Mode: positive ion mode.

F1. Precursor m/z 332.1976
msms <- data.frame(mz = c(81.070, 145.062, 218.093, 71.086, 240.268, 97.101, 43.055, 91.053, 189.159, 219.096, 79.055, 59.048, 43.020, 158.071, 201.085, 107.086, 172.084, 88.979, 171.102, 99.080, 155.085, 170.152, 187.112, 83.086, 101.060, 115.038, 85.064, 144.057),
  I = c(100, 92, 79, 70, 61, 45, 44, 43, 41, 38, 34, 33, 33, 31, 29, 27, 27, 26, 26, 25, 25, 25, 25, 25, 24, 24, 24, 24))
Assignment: Fragments with one fitting formula: 158.071 C9H8N3+, 155.085 C12H11+, 107.086 C8H11+, 97.101 C7H13+, 85.064 C5H9O+, 83.086 C6H11+, 81.070 C6H9+.

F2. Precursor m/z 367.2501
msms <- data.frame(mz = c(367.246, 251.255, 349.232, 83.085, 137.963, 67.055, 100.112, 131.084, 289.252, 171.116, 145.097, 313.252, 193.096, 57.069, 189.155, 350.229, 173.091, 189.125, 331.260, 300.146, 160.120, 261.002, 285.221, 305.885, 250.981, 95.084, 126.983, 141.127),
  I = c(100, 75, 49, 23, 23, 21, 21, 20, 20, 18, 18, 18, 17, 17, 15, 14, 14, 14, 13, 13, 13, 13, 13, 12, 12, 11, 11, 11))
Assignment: Fragments with one fitting formula: 145.097 C6H13N2O2+, 141.127 C9H17O+, 100.112 C6H14N+, 83.085 C6H11+.

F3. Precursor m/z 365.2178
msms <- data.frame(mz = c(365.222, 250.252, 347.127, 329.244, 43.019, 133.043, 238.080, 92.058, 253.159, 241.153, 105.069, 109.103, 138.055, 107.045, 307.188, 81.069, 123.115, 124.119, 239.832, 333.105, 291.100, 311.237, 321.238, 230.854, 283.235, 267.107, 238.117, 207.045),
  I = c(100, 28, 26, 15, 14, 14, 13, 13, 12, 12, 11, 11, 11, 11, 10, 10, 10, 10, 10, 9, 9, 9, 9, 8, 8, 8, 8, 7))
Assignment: Fragments with one fitting formula: 138.055 C7H8NO2+, 105.069 C8H9+.

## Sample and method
Organism or sample type: Homo sapiens
Mass spectrometer: 6545 Q-TOF LC/MS
Title: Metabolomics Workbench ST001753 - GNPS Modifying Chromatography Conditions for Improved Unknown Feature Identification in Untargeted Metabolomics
